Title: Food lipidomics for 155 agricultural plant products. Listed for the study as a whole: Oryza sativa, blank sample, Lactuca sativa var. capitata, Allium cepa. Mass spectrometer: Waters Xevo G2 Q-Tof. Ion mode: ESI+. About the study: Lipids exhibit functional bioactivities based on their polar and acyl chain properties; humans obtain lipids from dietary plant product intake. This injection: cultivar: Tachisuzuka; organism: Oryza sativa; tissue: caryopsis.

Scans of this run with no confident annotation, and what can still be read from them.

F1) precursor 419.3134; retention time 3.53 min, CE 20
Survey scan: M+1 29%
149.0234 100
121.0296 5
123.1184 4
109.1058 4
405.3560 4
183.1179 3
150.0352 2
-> Ion C26H43O4+, likely [M+H]+ of C26H42O4; structure open. Class: Benzene and substituted derivatives. This scan alone may not settle the call. Confidence 0.91.
Peak formulas, by exact mass: 149.0234 C8H5O3+
Ranked candidates for C26H42O4 [M+H]+: Diisononyl phthalate, CC(C)CCCCCCOC(=O)c1ccccc1C(=O)OCCCCCCC(C)C 30%; Octyl decyl phthalate, CCCCCCCCCCOC(=O)c1ccccc1C(=O)OCCCCCCCC 3%; Dinonyl phthalate, CCCCCCCCCOC(=O)c1ccccc1C(=O)OCCCCCCCCC 3%; other 64%

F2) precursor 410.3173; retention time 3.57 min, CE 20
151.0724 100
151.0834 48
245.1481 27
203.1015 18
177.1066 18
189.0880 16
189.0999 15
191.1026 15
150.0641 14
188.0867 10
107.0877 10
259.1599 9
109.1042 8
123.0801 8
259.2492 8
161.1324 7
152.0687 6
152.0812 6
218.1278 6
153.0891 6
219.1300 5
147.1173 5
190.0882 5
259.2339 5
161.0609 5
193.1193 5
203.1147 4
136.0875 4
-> Fragments with one fitting formula: 161.1324 C12H17+, 152.0812 C7H10N3O+, 147.1173 C11H15+. Formula: undetermined. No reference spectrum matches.

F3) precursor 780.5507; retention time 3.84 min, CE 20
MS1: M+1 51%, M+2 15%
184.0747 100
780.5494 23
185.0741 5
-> Ion C44H79NO8P+, likely [M+H]+ of C44H78NO8P; structure open. This scan alone may not settle the call. Confidence 0.87.
Peak formulas, by exact mass: 184.0747 C12H10NO+; 780.5494 C44H79NO8P+ (precursor)

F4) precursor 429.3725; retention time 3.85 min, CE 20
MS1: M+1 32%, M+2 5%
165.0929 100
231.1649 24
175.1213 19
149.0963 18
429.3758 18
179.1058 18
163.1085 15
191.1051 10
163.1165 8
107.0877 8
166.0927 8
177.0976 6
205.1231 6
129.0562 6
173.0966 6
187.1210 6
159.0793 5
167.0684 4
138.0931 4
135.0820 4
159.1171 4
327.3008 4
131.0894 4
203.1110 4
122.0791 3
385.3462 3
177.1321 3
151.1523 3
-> Composition C29H49O2+; not identified further. Much of the strong signal is not assigned to this ion.

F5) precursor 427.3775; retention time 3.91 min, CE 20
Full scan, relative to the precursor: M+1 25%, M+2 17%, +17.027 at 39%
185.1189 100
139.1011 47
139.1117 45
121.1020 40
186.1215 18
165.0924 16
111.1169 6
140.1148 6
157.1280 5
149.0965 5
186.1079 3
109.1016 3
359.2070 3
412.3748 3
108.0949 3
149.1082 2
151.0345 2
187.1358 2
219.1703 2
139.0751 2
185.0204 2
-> Ion formula probably C26H51O4+. This scan alone may not settle the call.

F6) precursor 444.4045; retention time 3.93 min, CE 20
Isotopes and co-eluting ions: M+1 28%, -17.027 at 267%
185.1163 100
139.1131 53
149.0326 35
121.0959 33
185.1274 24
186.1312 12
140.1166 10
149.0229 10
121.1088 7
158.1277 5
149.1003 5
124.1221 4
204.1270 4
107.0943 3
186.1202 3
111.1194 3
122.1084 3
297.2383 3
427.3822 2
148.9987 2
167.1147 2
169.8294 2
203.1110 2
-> Ion formula probably C26H54NO4+. This ion alone may not settle the call.

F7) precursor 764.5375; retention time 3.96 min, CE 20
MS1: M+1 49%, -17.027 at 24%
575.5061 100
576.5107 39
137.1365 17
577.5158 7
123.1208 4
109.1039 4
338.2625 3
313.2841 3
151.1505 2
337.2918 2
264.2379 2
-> Ion formula probably C40H79NO10P+. Confidence 0.86.
Peak formulas, by exact mass: 575.5061 C37H67O4+ loss of C3H12NO6P

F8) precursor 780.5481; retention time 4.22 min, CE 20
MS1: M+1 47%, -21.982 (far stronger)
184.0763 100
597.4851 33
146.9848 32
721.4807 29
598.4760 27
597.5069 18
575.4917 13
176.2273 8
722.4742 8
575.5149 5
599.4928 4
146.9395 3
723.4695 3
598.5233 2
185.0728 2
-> Ion formula probably C42H80NNaO8P+. Confidence 0.62.
Peak formulas, by exact mass: 146.9848 C4H4O4P+; 184.0763 C12H10NO+; 721.4807 C39H71NaO8P+ loss of C3H9N; 722.4742 C38H70NNaO8P+ loss of C4H10

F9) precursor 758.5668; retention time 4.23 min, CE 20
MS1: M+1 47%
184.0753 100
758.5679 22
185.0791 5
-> A weak lead: PC 34:2, C42H80NO8P, [M+H]+. Confidence 0.54.
Peak formulas, by exact mass: 184.0753 C12H10NO+; 758.5679 C42H81NO8P+ (precursor)

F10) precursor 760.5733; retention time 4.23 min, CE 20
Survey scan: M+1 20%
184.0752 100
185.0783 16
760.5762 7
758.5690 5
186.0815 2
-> Probably PC 34:2, C42H80NO8P, as [M+H]+. The selected precursor is its M+2 isotope peak. Confidence 0.86.

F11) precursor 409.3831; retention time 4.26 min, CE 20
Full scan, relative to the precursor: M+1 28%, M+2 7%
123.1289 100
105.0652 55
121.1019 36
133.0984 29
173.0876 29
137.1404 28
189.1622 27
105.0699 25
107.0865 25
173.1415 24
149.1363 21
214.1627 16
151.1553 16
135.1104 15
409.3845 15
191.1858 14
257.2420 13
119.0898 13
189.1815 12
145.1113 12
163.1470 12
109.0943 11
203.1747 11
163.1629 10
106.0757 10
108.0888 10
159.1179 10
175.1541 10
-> Fragments with one fitting formula: 121.1019 C9H13+, 105.0699 C8H9+, 105.0652 C3H9N2O2+. Formula: undetermined. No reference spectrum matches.

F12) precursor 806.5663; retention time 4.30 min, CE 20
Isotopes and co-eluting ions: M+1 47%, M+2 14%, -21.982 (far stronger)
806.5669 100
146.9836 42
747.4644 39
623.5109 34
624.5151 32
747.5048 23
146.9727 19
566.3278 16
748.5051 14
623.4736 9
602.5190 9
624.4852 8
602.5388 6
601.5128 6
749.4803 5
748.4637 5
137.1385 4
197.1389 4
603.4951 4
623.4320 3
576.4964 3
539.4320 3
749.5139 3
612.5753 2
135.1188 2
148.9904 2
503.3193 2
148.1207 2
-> Ion formula probably C44H82NNaO8P+.

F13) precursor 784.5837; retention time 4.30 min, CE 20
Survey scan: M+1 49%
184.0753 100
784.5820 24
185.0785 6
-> Ion C44H83NO8P+, likely [M+H]+ of C44H82NO8P; structure open. Confidence 0.83.
Peak formulas, by exact mass: 184.0753 C12H10NO+; 784.5820 C44H83NO8P+ (precursor)

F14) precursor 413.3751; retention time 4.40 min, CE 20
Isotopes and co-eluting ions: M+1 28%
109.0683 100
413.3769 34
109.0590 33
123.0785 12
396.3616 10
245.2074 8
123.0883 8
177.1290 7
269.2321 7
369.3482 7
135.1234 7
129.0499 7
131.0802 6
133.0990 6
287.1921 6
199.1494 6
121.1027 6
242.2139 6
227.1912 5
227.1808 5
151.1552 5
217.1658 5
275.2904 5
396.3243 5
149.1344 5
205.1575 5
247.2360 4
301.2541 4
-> Ion formula probably C29H49O+. This scan alone may not settle the call. Much of the strong signal is not assigned to this ion.

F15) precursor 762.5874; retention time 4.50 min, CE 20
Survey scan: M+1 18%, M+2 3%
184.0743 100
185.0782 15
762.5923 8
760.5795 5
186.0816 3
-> Probably PC 34:1, C42H82NO8P, as [M+H]+. The selected precursor is its M+2 isotope peak. Confidence 0.76.

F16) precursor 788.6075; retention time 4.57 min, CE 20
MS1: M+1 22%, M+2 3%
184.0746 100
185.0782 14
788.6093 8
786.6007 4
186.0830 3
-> Composition C44H85NO8P+; not identified further. The selected precursor is its M+2 isotope peak. Confidence 0.98.

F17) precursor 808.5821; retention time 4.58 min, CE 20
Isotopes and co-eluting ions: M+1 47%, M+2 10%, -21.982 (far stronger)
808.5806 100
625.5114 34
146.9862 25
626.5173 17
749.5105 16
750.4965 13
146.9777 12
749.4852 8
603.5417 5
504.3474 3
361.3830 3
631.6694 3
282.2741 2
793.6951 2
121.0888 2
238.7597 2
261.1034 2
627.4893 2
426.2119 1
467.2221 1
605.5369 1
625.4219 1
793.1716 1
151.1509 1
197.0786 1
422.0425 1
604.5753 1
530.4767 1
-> Probably PC 36:2, C44H84NO8P, as [M+Na]+. Confidence 0.76.
Peak formulas, by exact mass: 361.3830 C26H49+; 504.3474 C26H51NO6P+; 627.4893 C38H69NaO3P+ loss of C6H15NO5; 749.5105 C41H75NaO8P+ loss of C3H9N; 808.5806 C44H84NNaO8P+ (precursor)

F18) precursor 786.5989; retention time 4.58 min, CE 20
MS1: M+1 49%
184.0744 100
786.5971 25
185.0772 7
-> Composition C44H85NO8P+; not identified further. Class: Glycerophospholipids. This scan alone may not settle the call. Confidence 0.98.
Peak formulas, by exact mass: 184.0744 C5H15NO4P+; 786.5971 C44H85NO8P+ (precursor)

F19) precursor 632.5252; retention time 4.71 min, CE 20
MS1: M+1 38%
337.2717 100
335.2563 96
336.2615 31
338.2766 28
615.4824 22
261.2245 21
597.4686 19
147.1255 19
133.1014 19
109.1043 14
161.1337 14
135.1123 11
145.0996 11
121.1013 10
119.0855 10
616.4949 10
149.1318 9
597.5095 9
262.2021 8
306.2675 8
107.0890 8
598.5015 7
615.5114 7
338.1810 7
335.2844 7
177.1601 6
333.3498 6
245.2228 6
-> Ion C39H70NO5+, likely [M+NH4]+ of C39H66O5; structure open. Class: Glycerolipids. Confidence 0.92.
Peak formulas, by exact mass: 119.0855 C9H11+; 121.1013 C9H13+; 133.1014 C10H13+; 149.1318 C11H17+; 262.2021 C13H28NO4+; 333.3498 C24H45+; 335.2563 C21H35O3+; 337.2717 C21H37O3+; 616.4949 C38H66NO5+ loss of CH4
